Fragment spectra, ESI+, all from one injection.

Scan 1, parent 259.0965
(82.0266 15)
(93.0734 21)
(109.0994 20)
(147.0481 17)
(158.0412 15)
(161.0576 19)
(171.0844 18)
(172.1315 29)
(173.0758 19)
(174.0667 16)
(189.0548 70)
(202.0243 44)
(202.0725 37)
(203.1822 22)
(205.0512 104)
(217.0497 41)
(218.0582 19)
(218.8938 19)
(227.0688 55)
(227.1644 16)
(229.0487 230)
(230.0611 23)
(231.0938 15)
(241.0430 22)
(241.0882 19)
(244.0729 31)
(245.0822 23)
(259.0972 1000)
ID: Ion C15H15O4+, likely [M+H]+ of C15H14O4; structure open. Confidence 0.74. tR 5.4 min.
Fragment ions: 259.0972: C15H15O4+ precursor; 245.0822: C14H13O4+ loss of CH2; 229.0487: C13H9O4+ loss of C2H6; 227.0688: C14H11O3+ loss of CH4O; 217.0497: C12H9O4+ loss of C3H6; 189.0548: C11H9O3+ loss of C4H6O
Possible structures for C15H14O4 [M+H]+ (probability): 12% 5-Methoxyseselin, COc1cc2c(c3oc(=O)ccc13)C=CC(C)(C)O2; 5% Alloxanthoxyletin, COc1cc2oc(=O)ccc2c2c1C=CC(C)(C)O2; 83% not listed

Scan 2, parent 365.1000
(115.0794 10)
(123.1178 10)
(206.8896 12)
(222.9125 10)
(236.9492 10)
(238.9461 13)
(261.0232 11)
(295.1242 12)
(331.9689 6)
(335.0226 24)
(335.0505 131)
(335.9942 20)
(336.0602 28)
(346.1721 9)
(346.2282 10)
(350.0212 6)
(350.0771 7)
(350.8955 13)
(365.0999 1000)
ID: Ion C19H18NaO6+, likely [M+Na]+ of C19H18O6; structure open. Confidence 0.87. tR 5.3 min.
Fragment ions: 365.0999: C19H18NaO6+ precursor; 335.0505: C17H12NaO6+ loss of C2H6
Possible structures for C19H18O6 [M+Na]+ (probability): 15% Scutellarein tetramethyl ether, COc1ccc(-c2cc(=O)c3c(OC)c(OC)c(OC)cc3o2)cc1; 7% 6-Demethoxytangeretin, COc1ccc(-c2cc(=O)c3c(OC)cc(OC)c(OC)c3o2)cc1; 6% COc1ccc(C=C2Oc3cc(O)cc(C)c3C2=O)c(OC)c1OC; 3% COc1cc(OC)c2c(=O)cc(-c3cccc(OC)c3OC)oc2c1; 69% not listed

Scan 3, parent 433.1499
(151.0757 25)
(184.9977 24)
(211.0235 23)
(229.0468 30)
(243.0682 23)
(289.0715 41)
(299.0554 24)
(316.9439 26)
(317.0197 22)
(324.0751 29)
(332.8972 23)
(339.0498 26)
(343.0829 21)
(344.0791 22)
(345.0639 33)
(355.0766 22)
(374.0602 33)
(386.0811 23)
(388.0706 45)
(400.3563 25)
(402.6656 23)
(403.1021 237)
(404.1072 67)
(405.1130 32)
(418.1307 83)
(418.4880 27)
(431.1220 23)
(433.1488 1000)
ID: Composition C22H25O9+; not identified further. tR 5.5 min.

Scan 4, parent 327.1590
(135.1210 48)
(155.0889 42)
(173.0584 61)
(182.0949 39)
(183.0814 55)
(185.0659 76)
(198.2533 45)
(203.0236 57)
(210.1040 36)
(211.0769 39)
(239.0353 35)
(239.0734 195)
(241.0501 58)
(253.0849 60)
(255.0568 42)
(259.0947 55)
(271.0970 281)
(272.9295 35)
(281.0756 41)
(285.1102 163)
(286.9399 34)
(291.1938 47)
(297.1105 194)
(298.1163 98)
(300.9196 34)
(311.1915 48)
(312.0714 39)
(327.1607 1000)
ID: Composition C20H23O4+; not identified further. tR 5.5 min.

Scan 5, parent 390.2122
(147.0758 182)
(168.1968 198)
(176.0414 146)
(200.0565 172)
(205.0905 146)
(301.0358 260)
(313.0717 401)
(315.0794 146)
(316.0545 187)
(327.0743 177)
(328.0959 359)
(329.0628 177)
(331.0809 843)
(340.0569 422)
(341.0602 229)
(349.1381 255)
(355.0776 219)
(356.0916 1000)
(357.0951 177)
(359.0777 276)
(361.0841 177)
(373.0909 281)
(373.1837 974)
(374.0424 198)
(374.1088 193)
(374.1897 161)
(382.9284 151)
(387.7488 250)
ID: Best ion formula, uncertain: C19H28N5O4+. A better scan would help confirm this. tR 5.3 min.

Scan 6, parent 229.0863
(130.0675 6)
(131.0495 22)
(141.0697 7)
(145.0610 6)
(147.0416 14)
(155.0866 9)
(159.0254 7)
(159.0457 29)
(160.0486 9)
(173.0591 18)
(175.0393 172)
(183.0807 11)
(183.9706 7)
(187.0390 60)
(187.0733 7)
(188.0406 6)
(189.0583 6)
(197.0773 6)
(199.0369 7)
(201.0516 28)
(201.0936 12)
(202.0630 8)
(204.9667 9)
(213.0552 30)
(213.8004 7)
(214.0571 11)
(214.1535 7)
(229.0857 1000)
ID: Ion C14H13O3+, likely [M+H]+ of C14H12O3; structure open. Class: Coumarins and derivatives. Confidence 0.83. tR 5.4 min.
Fragment ions: 229.0857: C14H13O3+ precursor; 213.0552: C13H9O3+ loss of CH4; 187.0390: C11H7O3+ loss of C3H6; 183.0807: C13H11O+ loss of CH2O2; 175.0393: C10H7O3+ loss of C4H6; 173.0591: C11H9O2+ loss of C3H4O; 155.0866: C12H11+ loss of C2H2O3; 141.0697: C11H9+ loss of C3H4O3; 131.0495: C9H7O+ loss of C5H6O2
Possible structures for C14H12O3 [M+H]+ (probability): 9% Seselin, CC1(C)C=Cc2c(ccc3ccc(=O)oc23)O1; 7% angenomalin, C=C(C)C1Cc2c(ccc3ccc(=O)oc23)O1; 84% not listed

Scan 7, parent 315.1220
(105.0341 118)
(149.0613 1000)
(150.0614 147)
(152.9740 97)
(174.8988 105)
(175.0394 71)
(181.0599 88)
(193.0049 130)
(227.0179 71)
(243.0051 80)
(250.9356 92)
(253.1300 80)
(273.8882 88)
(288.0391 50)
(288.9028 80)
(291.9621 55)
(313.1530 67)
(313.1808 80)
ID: Best ion formula, uncertain: C18H19O5+. A better scan would help confirm this. Some main peaks are unassigned, so the spectrum may be mixed. tR 5.5 min.

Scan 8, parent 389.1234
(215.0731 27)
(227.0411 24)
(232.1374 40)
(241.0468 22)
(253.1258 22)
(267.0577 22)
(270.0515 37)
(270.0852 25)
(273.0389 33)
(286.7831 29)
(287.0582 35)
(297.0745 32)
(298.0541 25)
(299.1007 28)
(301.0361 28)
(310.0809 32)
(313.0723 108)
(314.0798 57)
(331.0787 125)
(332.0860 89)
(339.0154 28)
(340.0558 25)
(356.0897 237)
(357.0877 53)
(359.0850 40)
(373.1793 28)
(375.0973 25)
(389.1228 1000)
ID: Tentatively Artemetin, COc1ccc(-c2oc3cc(OC)c(OC)c(O)c3c(=O)c2OC)cc1OC or a related isomer (C20H20O8, [M+H]+). Class: Flavonoids. A better scan would help confirm this. Confidence 0.51. tR 5.3 min.
Fragment ions: 389.1228: C20H21O8+ precursor; 331.0787: C17H15O7+ loss of C3H6O; 313.0723: C17H13O6+ loss of C3H8O2; 301.0361: C15H9O7+ loss of C5H12O; 297.0745: C17H13O5+ loss of C3H8O3; 273.0389: C14H9O6+
Possible structures for C20H20O8 [M+H]+ (probability): 23% Artemetin, COc1ccc(-c2oc3cc(OC)c(OC)c(O)c3c(=O)c2OC)cc1OC; 3% COc1ccc(-c2oc3c(OC)c(OC)cc(OC)c3c(=O)c2O)cc1OC; 74% not listed

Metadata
Source: Citrus sinensis
MS platform: maXis 4G
Preparation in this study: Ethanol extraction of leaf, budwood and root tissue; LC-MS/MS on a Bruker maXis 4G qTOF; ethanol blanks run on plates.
Extract: ethanol
Health: Sick
Genotype: rootstock Swingle
Disease rating: 3.5
Material: Leaf
Setting: orchard grove
Strain: Hamlin scion
Project: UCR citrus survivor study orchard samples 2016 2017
